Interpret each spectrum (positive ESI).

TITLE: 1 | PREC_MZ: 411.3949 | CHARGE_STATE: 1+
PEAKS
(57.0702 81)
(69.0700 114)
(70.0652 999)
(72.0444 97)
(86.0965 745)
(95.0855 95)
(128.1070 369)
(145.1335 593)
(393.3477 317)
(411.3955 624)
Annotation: Candidate ion formulas, none certain: C25H51N2O2+ 0.57. Top candidate: [M+H]+ of C25H50N2O2. If C25H51N2O2+: assigned ions: 145.1335 C7H17N2O+, 128.1070 C7H14NO+, 95.0855 C7H11+, 86.0965 C5H12N+, 72.0444 C3H6NO+, 70.0652 C4H8N+, 69.0700 C5H9+, 57.0702 C4H9+. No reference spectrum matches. RT 526 s.

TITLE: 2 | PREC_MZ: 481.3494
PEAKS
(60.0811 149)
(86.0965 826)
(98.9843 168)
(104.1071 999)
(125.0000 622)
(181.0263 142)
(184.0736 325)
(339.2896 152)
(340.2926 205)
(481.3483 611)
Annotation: Ion formula probably C24H51NO6P+. What was isolated is the M+1 isotope of that ion. Estimated probability 0.76. RT 456 s.

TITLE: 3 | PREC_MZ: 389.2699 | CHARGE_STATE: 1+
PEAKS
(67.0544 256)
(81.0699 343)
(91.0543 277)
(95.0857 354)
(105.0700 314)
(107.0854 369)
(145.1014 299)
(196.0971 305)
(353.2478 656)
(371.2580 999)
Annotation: Losses from the precursor: H2O to 371.2580, 2 H2O to 353.2478. By mass alone: 145.1014 C11H13+, 107.0854 C8H11+, 105.0700 C8H9+, 95.0857 C7H11+, 91.0543 C7H7+, 81.0699 C6H9+, 67.0544 C5H7+. Possible markers: 91.0543 (benzyl or tropylium). Formula: undetermined. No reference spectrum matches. RT 314 s.

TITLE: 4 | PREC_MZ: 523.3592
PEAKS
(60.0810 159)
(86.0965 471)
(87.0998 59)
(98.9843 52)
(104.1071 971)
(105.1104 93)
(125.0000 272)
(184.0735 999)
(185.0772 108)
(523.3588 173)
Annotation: Composition C26H53NO7P+; not identified further. Likely class: Glycerophospholipids. What was isolated is the M+1 isotope of that ion. Estimated probability 0.98. RT 497 s.

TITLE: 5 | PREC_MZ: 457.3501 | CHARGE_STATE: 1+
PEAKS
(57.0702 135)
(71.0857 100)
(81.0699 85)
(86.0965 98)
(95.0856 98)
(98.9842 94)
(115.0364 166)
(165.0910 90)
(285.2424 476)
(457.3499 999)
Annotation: By mass alone: 95.0856 C7H11+, 86.0965 C5H12N+, 81.0699 C6H9+, 71.0857 C5H11+, 57.0702 C4H9+. Possible markers: 86.0965 (leucine or isoleucine immonium). Formula: undetermined. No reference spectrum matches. RT 514 s.

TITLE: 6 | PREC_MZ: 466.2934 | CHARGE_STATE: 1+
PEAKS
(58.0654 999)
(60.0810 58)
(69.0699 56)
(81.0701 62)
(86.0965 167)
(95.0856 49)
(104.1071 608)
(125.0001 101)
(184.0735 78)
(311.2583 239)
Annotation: Tentatively the lipid LPC 14:1 (C22H44NO7P, [M+H]+). Estimated probability 0.84. RT 424 s.
Peak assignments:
m/z 58.0654 C3H8N+
m/z 60.0810 C3H10N+
m/z 69.0699 C5H9+
m/z 81.0701 C6H9+
m/z 86.0965 C5H12N+
m/z 95.0856 C7H11+
m/z 104.1071 C5H14NO+
m/z 125.0001 C2H6O4P+
m/z 184.0735 C5H15NO4P+
m/z 311.2583 C19H35O3+ (loss of C3H10NO4P)

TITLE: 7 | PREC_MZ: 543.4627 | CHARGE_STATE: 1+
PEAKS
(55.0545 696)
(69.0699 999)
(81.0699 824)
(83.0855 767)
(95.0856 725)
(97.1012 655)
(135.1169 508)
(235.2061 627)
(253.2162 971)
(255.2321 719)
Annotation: By mass alone: 135.1169 C10H15+, 97.1012 C7H13+, 95.0856 C7H11+, 83.0855 C6H11+, 81.0699 C6H9+, 69.0699 C5H9+, 55.0545 C4H7+. Formula: undetermined. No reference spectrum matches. RT 499 s.

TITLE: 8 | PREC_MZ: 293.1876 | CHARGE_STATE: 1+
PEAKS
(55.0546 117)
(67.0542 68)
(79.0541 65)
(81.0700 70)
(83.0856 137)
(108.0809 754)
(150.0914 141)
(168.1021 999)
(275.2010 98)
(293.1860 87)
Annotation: Ion formula probably C16H25N2O3+. This scan alone may not settle the call. Estimated probability 0.85. RT 305 s.
Peak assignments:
m/z 55.0546 C4H7+
m/z 67.0542 C5H7+
m/z 79.0541 C6H7+
m/z 81.0700 C6H9+
m/z 83.0856 C6H11+
m/z 108.0809 C7H10N+ (loss of C9H15NO3)
m/z 150.0914 C9H12NO+ (loss of C7H13NO2)
m/z 168.1021 C9H14NO2+ (loss of C7H11NO)
m/z 293.1860 precursor

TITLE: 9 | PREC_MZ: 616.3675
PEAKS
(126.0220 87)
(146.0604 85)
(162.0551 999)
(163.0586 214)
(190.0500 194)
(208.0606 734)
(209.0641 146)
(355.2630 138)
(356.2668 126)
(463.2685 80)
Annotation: Formula: undetermined. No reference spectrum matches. RT 390 s.

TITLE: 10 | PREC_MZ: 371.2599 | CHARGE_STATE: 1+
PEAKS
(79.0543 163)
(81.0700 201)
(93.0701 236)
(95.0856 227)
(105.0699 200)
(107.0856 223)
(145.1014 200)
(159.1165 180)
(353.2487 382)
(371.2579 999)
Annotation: Losses from the precursor: H2O to 353.2487. By mass alone: 159.1165 C12H15+, 145.1014 C11H13+, 107.0856 C8H11+, 105.0699 C8H9+, 95.0856 C7H11+, 93.0701 C7H9+, 81.0700 C6H9+, 79.0543 C6H7+. Formula: undetermined. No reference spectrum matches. RT 314 s.

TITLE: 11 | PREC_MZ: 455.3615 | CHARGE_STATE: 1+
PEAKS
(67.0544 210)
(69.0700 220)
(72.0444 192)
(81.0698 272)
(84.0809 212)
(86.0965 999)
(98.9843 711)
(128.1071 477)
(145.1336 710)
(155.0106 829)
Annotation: Likely formula C29H46N2O2 ([M+H]+, ion C29H47N2O2+). Estimated probability 0.85. RT 512 s.
Peak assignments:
m/z 67.0544 C5H7+
m/z 69.0700 C5H9+
m/z 72.0444 C3H6NO+
m/z 81.0698 C6H9+
m/z 84.0809 C5H10N+
m/z 86.0965 C5H12N+
m/z 128.1071 C7H14NO+
m/z 145.1336 C7H17N2O+

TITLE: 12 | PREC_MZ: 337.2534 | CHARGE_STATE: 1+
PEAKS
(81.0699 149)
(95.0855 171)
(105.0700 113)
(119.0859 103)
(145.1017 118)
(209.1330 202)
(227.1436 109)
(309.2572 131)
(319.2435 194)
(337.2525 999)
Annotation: Losses from the precursor: H2O to 319.2435, CO to 309.2572. By mass alone: 145.1017 C11H13+, 119.0859 C9H11+, 105.0700 C8H9+, 95.0855 C7H11+, 81.0699 C6H9+. Formula: undetermined. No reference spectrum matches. RT 384 s.

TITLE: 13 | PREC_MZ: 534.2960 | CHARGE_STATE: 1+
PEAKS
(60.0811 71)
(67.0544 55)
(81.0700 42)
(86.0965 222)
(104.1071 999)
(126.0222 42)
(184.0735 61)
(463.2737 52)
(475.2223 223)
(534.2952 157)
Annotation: Likely the lipid LPC 16:0 (C24H50NO7P, [M+K]+). Estimated probability 0.79. RT 450 s.
Peak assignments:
m/z 60.0811 C3H10N+
m/z 67.0544 C5H7+
m/z 81.0700 C6H9+
m/z 86.0965 C5H12N+
m/z 104.1071 C5H14NO+
m/z 475.2223 C21H41KO7P+ (loss of C3H9N)
m/z 534.2952 precursor

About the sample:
Organism or sample type: Mus musculus
Instrument: Q Exactive
Sample: method: Q Exactive; strain: C57BL/6J; material: feces
Data set: Hyperglycemic Gut Antibiotic Resilience
Keywords: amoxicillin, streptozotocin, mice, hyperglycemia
